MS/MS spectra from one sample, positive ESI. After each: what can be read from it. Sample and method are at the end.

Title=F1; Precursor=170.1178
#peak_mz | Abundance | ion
55.018 | 51 | C3H3O+ (loss of C6H13NO)
55.055 | 231 | C4H7+ (loss of C5H9NO2)
57.070 | 80 | C4H9+ (loss of C5H7NO2)
59.050 | 79 | C3H7O+ (loss of C6H9NO)
67.054 | 179 | C5H7+ (loss of C4H9NO2)
69.034 | 79 | C4H5O+ (loss of C5H11NO)
79.054 | 222 | C6H7+ (loss of C3H9NO2)
81.070 | 106 | C6H9+ (loss of C3H7NO2)
83.086 | 497 | C6H11+ (loss of C3H5NO2)
86.060 | 107 | C4H8NO+ (loss of C5H8O)
93.070 | 148 | C7H9+ (loss of C2H7NO2)
97.101 | 821 | C7H13+ (loss of C2H3NO2)
100.076 | 61 | C5H10NO+ (loss of C4H6O)
100.112 | 89 | C6H14N+ (loss of C3H2O2)
101.060 | 392 | C5H9O2+ (loss of C4H7N)
102.063 | 999 | 
107.086 | 689 | C8H11+ (loss of CH5NO2)
109.101 | 97 | C8H13+ (loss of CH3NO2)
110.024 | 94 | 
124.076 | 291 | C7H10NO+ (loss of C2H6O)
124.112 | 370 | C8H14N+ (loss of CH2O2)
125.096 | 841 | C8H13O+ (loss of CH3NO)
135.081 | 364 | C9H11O+ (loss of H2O + NH3)
142.123 | 393 | C8H16NO+ (loss of CO)
152.071 | 898 | 
152.107 | 77 | C9H14NO+ (loss of H2O)
153.091 | 190 | C9H13O2+ (loss of NH3)
170.118 | 741 | precursor
ID: Composition C9H16NO2+; not identified further. tR 2.4 min. Energy setting: 30.

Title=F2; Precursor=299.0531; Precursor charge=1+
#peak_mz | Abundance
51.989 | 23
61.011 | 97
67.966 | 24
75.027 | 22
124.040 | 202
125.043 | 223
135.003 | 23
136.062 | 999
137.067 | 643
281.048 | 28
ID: Low-mass fragments fit 124.040 C6H6NO2+. No confident formula. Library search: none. tR 2.6 min. Energy setting: 30.

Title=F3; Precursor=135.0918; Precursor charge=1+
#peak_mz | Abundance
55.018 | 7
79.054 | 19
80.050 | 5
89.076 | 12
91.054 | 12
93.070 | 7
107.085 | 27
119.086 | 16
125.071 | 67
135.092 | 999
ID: Ion formula probably C8H11N2+. tR 2.7 min. Energy setting: 30.

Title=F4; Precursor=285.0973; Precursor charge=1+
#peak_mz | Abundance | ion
57.034 | 27 | 
61.029 | 83 | C2H5O2+
69.034 | 91 | C4H5O+
70.065 | 43 | 
73.029 | 34 | 
79.054 | 76 | C6H7+
81.034 | 37 | 
85.029 | 999 | C4H5O2+
87.044 | 36 | 
91.039 | 96 | C3H7O3+ (loss of C10H10O4)
97.029 | 188 | C5H5O2+ (loss of C8H12O5)
99.044 | 44 | C5H7O2+ (loss of C8H10O5)
105.034 | 23 | 
109.028 | 72 | C6H5O2+ (loss of C7H12O5)
112.076 | 69 | 
113.079 | 58 | 
123.044 | 440 | C7H7O2+ (loss of C6H10O5)
127.039 | 293 | C6H7O3+ (loss of C7H10O4)
145.050 | 390 | C6H9O4+ (loss of C7H8O3)
163.060 | 54 | C6H11O5+ (loss of C7H6O2)
226.116 | 55 | 
243.113 | 34 | 
ID: [M+H]+ of C13H16O7; a weak lead is Benzoyl-beta-D-glucoside, O=C(OC1OC(CO)C(O)C(O)C1O)c1ccccc1 or something close to it. Likely class: Organooxygen compounds. tR 2.5 min. Energy setting: 30.
Chance of each structure for C13H16O7 [M+H]+: 64% Benzoyl-beta-D-glucoside, O=C(OC1OC(CO)C(O)C(O)C1O)c1ccccc1; 36% not listed

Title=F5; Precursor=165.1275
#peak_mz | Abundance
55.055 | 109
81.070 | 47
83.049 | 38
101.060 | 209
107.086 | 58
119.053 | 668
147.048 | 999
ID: Ion formula probably C11H17O+. Much of the strong signal is not assigned to this ion. The spectrum may be mixed. tR 2.5 min. Energy setting: 30.

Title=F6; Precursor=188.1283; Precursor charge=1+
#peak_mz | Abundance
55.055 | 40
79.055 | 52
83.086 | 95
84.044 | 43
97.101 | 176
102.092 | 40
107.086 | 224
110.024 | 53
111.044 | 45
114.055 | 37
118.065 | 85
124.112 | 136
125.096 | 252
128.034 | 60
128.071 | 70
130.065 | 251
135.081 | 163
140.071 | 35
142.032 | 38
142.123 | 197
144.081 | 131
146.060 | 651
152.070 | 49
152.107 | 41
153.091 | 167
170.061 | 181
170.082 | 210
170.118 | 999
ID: Mass differences fit H2O to 170.118, H2O + NH3 to 153.091, CH2O2 to 142.123, CH2O2 + H2O to 124.112. Low-mass fragments fit 170.118 C9H16NO2+, 142.123 C8H16NO+, 128.071 C6H10NO2+, 125.096 C8H13O+, 124.112 C8H14N+, 97.101 C7H13+, 83.086 C6H11+. No confident formula. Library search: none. tR 2.7 min. Energy setting: 30.

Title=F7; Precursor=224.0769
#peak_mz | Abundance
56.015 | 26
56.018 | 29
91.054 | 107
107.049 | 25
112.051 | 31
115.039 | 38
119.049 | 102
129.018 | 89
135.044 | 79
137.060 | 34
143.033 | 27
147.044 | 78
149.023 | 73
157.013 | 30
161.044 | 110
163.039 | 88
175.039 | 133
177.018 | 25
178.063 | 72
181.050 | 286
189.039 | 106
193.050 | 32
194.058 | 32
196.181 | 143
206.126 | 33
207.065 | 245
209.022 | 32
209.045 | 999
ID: Mass differences fit H2O + NH3 to 189.039. Low-mass fragments fit 161.044 C6H9O5+. No confident formula. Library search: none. tR 2.8 min. Energy setting: 30.

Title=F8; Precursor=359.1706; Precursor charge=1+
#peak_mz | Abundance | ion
85.029 | 147 | C4H5O2+
97.029 | 28 | 
107.086 | 42 | C8H11+
127.039 | 46 | C6H7O3+
133.101 | 36 | 
135.117 | 113 | C10H15+
145.050 | 32 | 
161.096 | 47 | C11H13O+ (loss of C6H14O7)
179.107 | 306 | C11H15O2+ (loss of C6H12O6)
197.117 | 999 | C11H17O3+ (loss of C6H10O5)
ID: [M+H]+ of C17H26O8; a weak lead is CC1(C)CC(OC2OC(CO)C(O)C(O)C2O)CC2(C)OC(=O)C=C12 or something close to it. Likely class: Organooxygen compounds. tR 2.6 min. Energy setting: 30.
Chance of each structure for C17H26O8 [M+H]+: 62% CC1(C)CC(OC2OC(CO)C(O)C(O)C2O)CC2(C)OC(=O)C=C12; 38% not listed

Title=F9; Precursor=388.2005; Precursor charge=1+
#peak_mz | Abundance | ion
55.055 | 21 | 
69.070 | 639 | C5H9+
81.001 | 21 | 
85.028 | 85 | C4H5O2+
97.029 | 26 | 
111.117 | 999 | C8H15+
127.039 | 22 | 
145.050 | 28 | 
191.110 | 522 | C9H19O2S+ (loss of C6H15NO6)
207.066 | 22 | 
208.069 | 24 | 
209.121 | 795 | C9H21O3S+ (loss of C6H13NO5)
214.083 | 20 | 
ID: Ion C15H34NO8S+, likely [M+NH4]+ of C15H30O8S; structure open. tR 2.4 min. Energy setting: 30.

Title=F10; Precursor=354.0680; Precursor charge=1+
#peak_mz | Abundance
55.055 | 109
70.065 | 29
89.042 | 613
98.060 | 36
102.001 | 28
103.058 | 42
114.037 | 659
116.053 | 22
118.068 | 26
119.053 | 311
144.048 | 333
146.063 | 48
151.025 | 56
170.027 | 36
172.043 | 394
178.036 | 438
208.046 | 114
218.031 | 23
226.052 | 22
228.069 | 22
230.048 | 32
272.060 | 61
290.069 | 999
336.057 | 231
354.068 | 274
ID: Mass differences fit H2O to 336.057, C6H8O6 to 178.036. Tentative formulas, best first: C12H20NO7S2+, score 0.67. Under C12H20NO7S2+: peaks explained: 336.057 C12H18NO6S2+, 290.069 C11H16NO6S+, 272.060 C11H14NO5S+, 172.043 C7H10NO2S+, 146.063 C6H12NOS+, 144.048 C6H10NOS+, 119.053 C5H11OS+, 114.037 C5H8NS+, 103.058 C5H11S+, 89.042 C4H9S+, 55.055 C4H7+. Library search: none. tR 2.7 min. Energy setting: 30.

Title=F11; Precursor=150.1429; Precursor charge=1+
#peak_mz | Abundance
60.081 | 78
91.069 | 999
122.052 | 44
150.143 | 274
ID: Mass differences fit C3H9N to 91.069. No confident formula. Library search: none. tR 2.5 min. Energy setting: 30.

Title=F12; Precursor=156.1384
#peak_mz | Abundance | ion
55.055 | 38 | 
58.065 | 999 | C3H8N+ (loss of C6H10O)
69.070 | 37 | 
83.049 | 74 | C5H7O+ (loss of C4H11N)
83.086 | 78 | C6H11+ (loss of C3H7NO)
86.097 | 26 | 
111.081 | 56 | C7H11O+ (loss of C2H7N)
111.092 | 115 | 
128.107 | 31 | 
139.076 | 33 | 
156.138 | 341 | precursor
ID: [M+H]+ of C9H17NO, probably Triacetonamine, CC1(C)CC(=O)CC(C)(C)N1. tR 2.8 min. Energy setting: 30.
Chance of each structure for C9H17NO [M+H]+: 83% Triacetonamine, CC1(C)CC(=O)CC(C)(C)N1; 17% not listed

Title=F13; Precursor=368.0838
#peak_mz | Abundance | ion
69.070 | 310 | C5H9+
84.081 | 114 | C5H10N+
95.013 | 28 | 
101.042 | 33 | 
103.058 | 134 | C5H11S+
112.076 | 48 | C6H10NO+
117.074 | 62 | C6H13S+
128.053 | 512 | C6H10NS+
132.084 | 37 | 
133.068 | 497 | C6H13OS+
141.019 | 29 | 
156.047 | 35 | 
158.064 | 125 | C7H12NOS+
160.079 | 225 | C7H14NOS+
176.074 | 42 | C7H14NO2S+ (loss of C6H8O5S)
184.043 | 115 | C8H10NO2S+ (loss of C5H12O5S)
186.059 | 22 | 
192.051 | 999 | C7H14NOS2+ (loss of C6H8O6)
204.051 | 25 | 
215.780 | 25 | 
222.062 | 289 | 
232.046 | 249 | C9H14NO2S2+ (loss of C4H8O5)
250.057 | 24 | 
304.087 | 105 | 
350.073 | 172 | C13H20NO6S2+ (loss of H2O)
368.083 | 309 | precursor
ID: Ion formula probably C13H22NO7S2+. tR 2.4 min. Energy setting: 30.

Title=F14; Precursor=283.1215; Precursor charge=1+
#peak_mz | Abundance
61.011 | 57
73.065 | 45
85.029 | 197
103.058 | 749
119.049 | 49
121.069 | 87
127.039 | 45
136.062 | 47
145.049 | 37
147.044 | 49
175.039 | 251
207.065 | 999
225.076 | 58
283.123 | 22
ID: Ion C11H23O6S+, likely [M+H]+ of C11H22O6S; structure open. Much of the strong signal is not assigned to this ion. tR 2.4 min. Energy setting: 30.

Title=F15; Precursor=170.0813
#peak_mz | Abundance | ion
55.018 | 34 | C3H3O+ (loss of C5H9NO2)
55.055 | 147 | C4H7+ (loss of C4H5NO3)
57.070 | 50 | C4H9+ (loss of C4H3NO3)
67.054 | 114 | C5H7+ (loss of C3H5NO3)
69.034 | 47 | C4H5O+ (loss of C4H7NO2)
79.054 | 152 | C6H7+ (loss of C2H5NO3)
81.070 | 73 | C6H9+ (loss of C2H3NO3)
83.086 | 324 | C6H11+ (loss of C2HNO3)
86.060 | 49 | C4H8NO+ (loss of C4H4O2)
93.070 | 78 | C7H9+ (loss of CH3NO3)
96.081 | 56 | C6H10N+ (loss of C2H2O3)
97.101 | 462 | 
100.076 | 32 | C5H10NO+ (loss of C3H2O2)
100.112 | 59 | 
107.086 | 395 | 
109.101 | 49 | 
110.024 | 36 | C5H4NO2+ (loss of C3H8O)
110.060 | 465 | C6H8NO+ (loss of C2H4O2)
124.076 | 549 | C7H10NO+ (loss of CH2O2)
124.112 | 197 | 
125.096 | 448 | 
134.060 | 28 | C8H8NO+ (loss of 2 H2O)
135.081 | 219 | 
142.123 | 202 | 
152.071 | 334 | C8H10NO2+ (loss of H2O)
152.107 | 45 | 
153.091 | 115 | 
170.082 | 999 | precursor
ID: Ion C8H12NO3+, likely [M+H]+ of C8H11NO3; structure open. The spectrum may be mixed. tR 2.6 min. Energy setting: 30.

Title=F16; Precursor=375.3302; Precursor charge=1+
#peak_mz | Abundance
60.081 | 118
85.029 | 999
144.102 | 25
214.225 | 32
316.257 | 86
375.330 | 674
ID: Low-mass fragments fit 85.029 C4H5O2+, 60.081 C3H10N+. Possible markers: 85.029 (the acylcarnitine marker). No confident formula. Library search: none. tR 2.4 min. Energy setting: 30.

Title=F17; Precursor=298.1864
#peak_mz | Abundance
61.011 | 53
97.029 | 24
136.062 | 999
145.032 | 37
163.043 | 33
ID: Composition C12H28NO7+; not identified further. A better scan would help confirm this. The spectrum may be mixed. tR 2.5 min. Energy setting: 30.

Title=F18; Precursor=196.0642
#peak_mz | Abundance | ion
81.070 | 47 | C6H9+ (loss of H5NO4S)
84.045 | 53 | C4H6NO+ (loss of C2H8O3S)
95.085 | 52 | 
100.076 | 91 | C5H10NO+ methylene-morpholinium
114.091 | 43 | C6H12NO+ (loss of H2O3S)
196.064 | 999 | precursor
ID: [M+H]+ of C6H13NO4S, probably MES, O=S(=O)(O)CCN1CCOCC1. The spectrum may be mixed. tR 2.3 min. Energy setting: 30.
Chance of each structure for C6H13NO4S [M+H]+: 74% MES, O=S(=O)(O)CCN1CCOCC1; 26% not listed

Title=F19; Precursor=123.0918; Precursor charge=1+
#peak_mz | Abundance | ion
56.050 | 6 | C3H6N+ (loss of C4H5N)
67.054 | 14 | C5H7+ (loss of C2H4N2)
80.050 | 6 | C5H6N+ (loss of C2H5N)
81.070 | 12 | C6H9+ (loss of CH2N2)
95.049 | 35 | 
95.060 | 25 | C5H7N2+ (loss of C2H4)
95.086 | 6 | 
123.092 | 999 | precursor
ID: Ion formula probably C7H11N2+. tR 2.7 min. Energy setting: 30.

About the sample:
Source: Arabidopsis thaliana
MS platform: Thermo Q Exactive HF hybrid Orbitrap
Run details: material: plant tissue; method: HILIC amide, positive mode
Dataset: Arabidopsis Nit1 knockout metabolomics
Accession: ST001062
